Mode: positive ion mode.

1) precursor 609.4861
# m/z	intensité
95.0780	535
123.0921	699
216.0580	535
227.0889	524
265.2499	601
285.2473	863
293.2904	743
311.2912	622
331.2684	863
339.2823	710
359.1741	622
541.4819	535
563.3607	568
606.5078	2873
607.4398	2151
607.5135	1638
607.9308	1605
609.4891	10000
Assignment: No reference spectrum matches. Formula: undetermined. Small ions: 123.0921 C7H11N2+. Eluted at 10.0 min.

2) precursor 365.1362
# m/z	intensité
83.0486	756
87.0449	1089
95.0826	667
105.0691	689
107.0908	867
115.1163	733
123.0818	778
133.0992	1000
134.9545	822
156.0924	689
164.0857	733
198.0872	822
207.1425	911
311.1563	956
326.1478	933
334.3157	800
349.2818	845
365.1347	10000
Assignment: Tentative composition C20H22NaO5+. This scan alone may not settle the call. Eluted at 9.9 min.

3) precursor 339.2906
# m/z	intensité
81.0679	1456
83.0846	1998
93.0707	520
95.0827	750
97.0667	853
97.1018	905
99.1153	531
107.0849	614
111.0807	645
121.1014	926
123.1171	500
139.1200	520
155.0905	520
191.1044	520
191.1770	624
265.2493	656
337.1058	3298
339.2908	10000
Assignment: Tentative composition C21H39O3+. Eluted at 9.8 min.

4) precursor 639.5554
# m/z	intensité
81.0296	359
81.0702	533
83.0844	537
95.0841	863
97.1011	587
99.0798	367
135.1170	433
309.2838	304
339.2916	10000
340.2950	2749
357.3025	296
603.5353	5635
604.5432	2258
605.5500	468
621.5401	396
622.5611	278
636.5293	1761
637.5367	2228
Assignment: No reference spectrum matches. Formula: undetermined. Mass differences fit 2 H2O to 603.5353. Small ions: 97.1011 C7H13+, 81.0702 C6H9+. Eluted at 9.8 min.

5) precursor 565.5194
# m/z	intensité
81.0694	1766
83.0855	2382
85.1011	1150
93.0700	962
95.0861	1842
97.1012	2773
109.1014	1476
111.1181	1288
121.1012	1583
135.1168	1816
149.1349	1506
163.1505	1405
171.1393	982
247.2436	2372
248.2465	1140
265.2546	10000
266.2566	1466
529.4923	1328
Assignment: The ion is C36H69O4+. This scan alone may not settle the call. Eluted at 9.8 min.

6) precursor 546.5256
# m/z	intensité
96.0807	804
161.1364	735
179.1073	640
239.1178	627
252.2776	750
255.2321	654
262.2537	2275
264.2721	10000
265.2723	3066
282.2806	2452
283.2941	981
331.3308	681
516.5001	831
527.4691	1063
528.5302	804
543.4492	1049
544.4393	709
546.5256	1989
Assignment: The ion is C36H68NO2+. Some main peaks are unassigned, so the spectrum may be mixed. Eluted at 9.9 min.

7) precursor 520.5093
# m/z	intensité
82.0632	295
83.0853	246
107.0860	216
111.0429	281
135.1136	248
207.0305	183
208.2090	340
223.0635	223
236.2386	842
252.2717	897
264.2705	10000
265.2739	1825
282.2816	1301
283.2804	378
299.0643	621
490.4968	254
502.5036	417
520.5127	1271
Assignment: Tentative composition C34H66NO2+. Another ion of the same compound would help confirm this. Eluted at 9.8 min.

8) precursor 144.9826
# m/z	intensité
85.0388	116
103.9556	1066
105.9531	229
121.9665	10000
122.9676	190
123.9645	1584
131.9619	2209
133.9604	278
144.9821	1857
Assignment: Likely inorganic or metal-containing ion. Eluted at 10.0 min.

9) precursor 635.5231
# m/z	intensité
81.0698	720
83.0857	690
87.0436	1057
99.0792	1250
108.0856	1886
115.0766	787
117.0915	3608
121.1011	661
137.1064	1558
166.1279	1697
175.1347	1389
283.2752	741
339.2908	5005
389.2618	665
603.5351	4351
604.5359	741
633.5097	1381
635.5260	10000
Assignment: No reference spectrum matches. Formula: undetermined. Small ions: 121.1011 C9H13+, 117.0915 C6H13O2+, 87.0436 C4H7O2+, 83.0857 C6H11+, 81.0698 C6H9+. Eluted at 9.8 min.

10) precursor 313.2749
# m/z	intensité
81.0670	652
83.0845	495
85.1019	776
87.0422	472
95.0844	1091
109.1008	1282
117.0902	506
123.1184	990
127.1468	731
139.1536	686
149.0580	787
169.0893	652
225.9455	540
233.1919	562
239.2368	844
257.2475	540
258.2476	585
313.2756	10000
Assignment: The ion is C19H37O3+. Eluted at 9.7 min.

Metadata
Organism or sample type: Homo sapiens
Mass spectrometer: maXis
Sample metadata: clinical group: rotavirus vaccine non-responder; extract: 90% ethanol; cesarean delivery: No; treatment: antibiotic use: <1 month; material: stool
Title: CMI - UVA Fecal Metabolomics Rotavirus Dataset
